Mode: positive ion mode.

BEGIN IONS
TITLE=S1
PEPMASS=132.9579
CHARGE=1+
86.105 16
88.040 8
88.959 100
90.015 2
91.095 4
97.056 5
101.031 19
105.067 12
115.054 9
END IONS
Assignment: Likely inorganic or metal-containing ion. This scan alone may not settle the call. Retention time: 7.8 min.

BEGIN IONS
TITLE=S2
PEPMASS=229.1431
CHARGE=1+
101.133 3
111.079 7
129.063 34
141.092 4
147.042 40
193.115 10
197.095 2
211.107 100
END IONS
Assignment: Tentative composition C12H21O4+. This scan alone may not settle the call. Much of the strong signal is not assigned to this ion. Retention time: 7.8 min.

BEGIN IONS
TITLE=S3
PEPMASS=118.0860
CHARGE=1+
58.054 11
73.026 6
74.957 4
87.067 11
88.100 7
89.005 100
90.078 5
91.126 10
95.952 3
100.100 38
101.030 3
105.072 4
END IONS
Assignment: Tentative composition C5H12NO2+. This scan alone may not settle the call. Much of the strong signal is not assigned to this ion. Retention time: 7.8 min.

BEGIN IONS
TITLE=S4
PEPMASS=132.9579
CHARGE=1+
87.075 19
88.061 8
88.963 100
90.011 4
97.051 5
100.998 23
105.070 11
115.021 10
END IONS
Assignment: Likely inorganic or metal-containing ion. This scan alone may not settle the call. Retention time: 7.8 min.

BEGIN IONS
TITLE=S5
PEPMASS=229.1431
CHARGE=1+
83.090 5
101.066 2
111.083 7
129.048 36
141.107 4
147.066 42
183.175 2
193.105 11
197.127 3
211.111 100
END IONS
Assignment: Composition C12H21O4+; not identified further. This scan alone may not settle the call. Much of the strong signal is not assigned to this ion. Retention time: 7.8 min.

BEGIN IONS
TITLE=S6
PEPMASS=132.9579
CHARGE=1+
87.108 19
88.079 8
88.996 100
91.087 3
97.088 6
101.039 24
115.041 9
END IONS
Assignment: Likely inorganic or metal-containing ion. This scan alone may not settle the call. Retention time: 7.8 min.

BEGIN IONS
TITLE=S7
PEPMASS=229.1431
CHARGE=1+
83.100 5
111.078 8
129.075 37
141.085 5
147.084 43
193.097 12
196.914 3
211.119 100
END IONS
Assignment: Composition C12H21O4+; not identified further. This scan alone may not settle the call. Much of the strong signal is not assigned to this ion. Retention time: 7.8 min.

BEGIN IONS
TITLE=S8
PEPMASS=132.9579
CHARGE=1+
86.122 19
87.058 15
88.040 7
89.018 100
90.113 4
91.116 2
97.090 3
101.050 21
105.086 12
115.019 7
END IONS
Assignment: Likely inorganic or metal-containing ion. This scan alone may not settle the call. Retention time: 7.8 min.

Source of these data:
Organism: Homo sapiens
Acquired on: LTQ Orbitrap Velos (Thermo Scientific)
Preparation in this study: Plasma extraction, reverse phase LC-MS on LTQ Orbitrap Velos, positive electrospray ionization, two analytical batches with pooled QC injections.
Run details: material: maternal plasma
Data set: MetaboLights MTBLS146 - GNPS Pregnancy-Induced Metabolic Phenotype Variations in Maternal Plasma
Keywords: Homo sapiens
